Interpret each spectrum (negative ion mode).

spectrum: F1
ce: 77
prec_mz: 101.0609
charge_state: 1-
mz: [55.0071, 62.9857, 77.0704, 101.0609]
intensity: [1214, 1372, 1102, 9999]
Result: The ion is C5H9O2-. tR 3.2 min.

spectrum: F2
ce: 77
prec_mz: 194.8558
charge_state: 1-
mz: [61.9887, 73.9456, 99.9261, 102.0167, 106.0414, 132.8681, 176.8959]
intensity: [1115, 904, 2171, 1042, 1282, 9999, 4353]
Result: Reads as inorganic or metal-containing ion. tR 3.2 min.

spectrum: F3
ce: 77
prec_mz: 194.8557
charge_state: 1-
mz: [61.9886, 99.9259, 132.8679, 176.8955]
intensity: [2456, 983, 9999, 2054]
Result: Reads as inorganic or metal-containing ion. tR 3.2 min.

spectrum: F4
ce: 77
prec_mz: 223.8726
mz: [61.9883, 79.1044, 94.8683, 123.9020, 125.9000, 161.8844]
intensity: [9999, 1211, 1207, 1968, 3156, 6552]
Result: Reads as inorganic or metal-containing ion. tR 3.2 min.

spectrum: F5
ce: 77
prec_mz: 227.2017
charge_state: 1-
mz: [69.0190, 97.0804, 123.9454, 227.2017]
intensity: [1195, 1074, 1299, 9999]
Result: The ion is C14H27O2-. tR 3.2 min.

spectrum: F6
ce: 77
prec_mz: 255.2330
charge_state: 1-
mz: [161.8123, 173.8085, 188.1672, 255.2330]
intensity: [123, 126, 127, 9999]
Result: The ion is C16H31O2-. tR 3.2 min.

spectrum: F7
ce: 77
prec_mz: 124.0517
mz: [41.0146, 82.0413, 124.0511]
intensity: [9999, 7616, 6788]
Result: C5H6N3O-; most likely C5H7N3O as [M-H]-. No structure assigned. This scan alone may not settle the call. The spectrum may be mixed. tR 3.3 min.
Assigned peaks: 124.0511: C5H6N3O- (precursor); 82.0413: C3H4N3- (loss of C2H2O)

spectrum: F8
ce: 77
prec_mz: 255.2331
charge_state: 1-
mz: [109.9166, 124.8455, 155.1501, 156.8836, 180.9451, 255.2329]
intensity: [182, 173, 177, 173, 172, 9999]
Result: The ion is C16H31O2-. tR 3.3 min.

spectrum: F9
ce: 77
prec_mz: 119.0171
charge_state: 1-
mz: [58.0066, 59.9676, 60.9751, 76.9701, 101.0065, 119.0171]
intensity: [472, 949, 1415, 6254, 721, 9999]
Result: Tentative composition C4H7O2S-. Likely class: Sulfonyls. tR 3.2 min.
Assigned peaks: 119.0171: C4H7O2S- (precursor); 101.0065: C4H5OS- (loss of H2O); 76.9701: CHO2S- (loss of C3H6); 60.9751: CHOS- (loss of C3H6O)

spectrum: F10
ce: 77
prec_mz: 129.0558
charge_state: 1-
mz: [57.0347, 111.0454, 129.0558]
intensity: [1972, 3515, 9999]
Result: C6H9O3-; most likely C6H10O3 as [M-H]-. No structure assigned. This scan alone may not settle the call. tR 3.3 min.
Assigned peaks: 129.0558: C6H9O3- (precursor); 111.0454: C6H7O2- (loss of H2O); 57.0347: C3H5O- (loss of C3H4O2)
Possible structures for C6H10O3 [M-H]- (probability): 0.25 6-Oxohexanoic acid, O=CCCCCC(=O)O; 0.09 4-keto-n-caproic acid, CCC(=O)CCC(=O)O; 0.08 2-hydroxy-2-methylpentanedial, CC(O)(C=O)CCC=O; 0.58 something else

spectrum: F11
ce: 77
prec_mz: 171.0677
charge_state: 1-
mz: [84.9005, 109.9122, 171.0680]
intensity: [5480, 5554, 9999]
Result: The ion is C9H7N4-. This scan alone may not settle the call. The spectrum may be mixed. tR 3.2 min.

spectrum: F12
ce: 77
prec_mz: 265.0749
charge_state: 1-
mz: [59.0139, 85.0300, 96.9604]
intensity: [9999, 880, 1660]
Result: C10H17O6S-; most likely C10H18O6S as [M-H]-. No structure assigned. This scan alone may not settle the call. tR 3.2 min.
Assigned peaks: 96.9604: HO4S-; 85.0300: C4H5O2-; 59.0139: C2H3O2-

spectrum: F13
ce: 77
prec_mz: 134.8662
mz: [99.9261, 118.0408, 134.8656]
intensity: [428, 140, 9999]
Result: Reads as inorganic or metal-containing ion. This scan alone may not settle the call. The spectrum may be mixed. tR 3.3 min.

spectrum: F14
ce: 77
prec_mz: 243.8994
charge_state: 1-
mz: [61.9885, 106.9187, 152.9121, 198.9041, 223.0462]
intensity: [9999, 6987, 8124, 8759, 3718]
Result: Reads as inorganic or metal-containing ion. tR 3.2 min.

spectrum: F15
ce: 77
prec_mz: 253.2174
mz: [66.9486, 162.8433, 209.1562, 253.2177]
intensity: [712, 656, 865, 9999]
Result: The ion is C16H29O2-. Possibly formed in the source. tR 3.2 min.

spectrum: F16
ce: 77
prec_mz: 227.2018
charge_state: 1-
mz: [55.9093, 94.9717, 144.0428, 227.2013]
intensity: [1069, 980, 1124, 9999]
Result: The ion is C14H27O2-. tR 3.3 min.

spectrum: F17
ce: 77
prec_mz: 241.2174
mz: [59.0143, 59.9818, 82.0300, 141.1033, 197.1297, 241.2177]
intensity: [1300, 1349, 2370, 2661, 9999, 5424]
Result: Tentative composition C15H29O2-. Much of the strong signal is not assigned to this ion. The spectrum may be mixed. tR 3.3 min.

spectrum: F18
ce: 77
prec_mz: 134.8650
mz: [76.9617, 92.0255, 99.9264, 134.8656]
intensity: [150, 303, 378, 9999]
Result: Reads as inorganic or metal-containing ion. This scan alone may not settle the call. tR 3.2 min.

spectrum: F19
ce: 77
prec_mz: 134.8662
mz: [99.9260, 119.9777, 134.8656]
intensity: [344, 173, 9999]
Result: Reads as inorganic or metal-containing ion. This scan alone may not settle the call. The spectrum may be mixed. tR 3.2 min.

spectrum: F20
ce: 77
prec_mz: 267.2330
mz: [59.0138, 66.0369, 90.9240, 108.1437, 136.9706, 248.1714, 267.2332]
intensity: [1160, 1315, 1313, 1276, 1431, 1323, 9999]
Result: Tentative composition C17H31O2-. This scan alone may not settle the call. tR 3.3 min.

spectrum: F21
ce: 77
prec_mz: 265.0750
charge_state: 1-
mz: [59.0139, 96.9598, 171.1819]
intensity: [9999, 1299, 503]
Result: Tentative composition C10H17O6S-. tR 3.3 min.
Assigned peaks: 96.9598: HO4S-; 59.0139: C2H3O2-

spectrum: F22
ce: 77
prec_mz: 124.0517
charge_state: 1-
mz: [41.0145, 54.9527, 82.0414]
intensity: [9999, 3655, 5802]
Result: C5H6N3O-; most likely C5H7N3O as [M-H]-. No structure assigned. tR 3.2 min.
Assigned peaks: 82.0414: C3H4N3- (loss of C2H2O)

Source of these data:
Organism or sample type: Escherichia coli
Instrument: Thermo Orbitrap Exploris 240
Run details: material: bacterial cell pellet; strain: clinical isolate; time: 2 h; dose: 4x MIC
Data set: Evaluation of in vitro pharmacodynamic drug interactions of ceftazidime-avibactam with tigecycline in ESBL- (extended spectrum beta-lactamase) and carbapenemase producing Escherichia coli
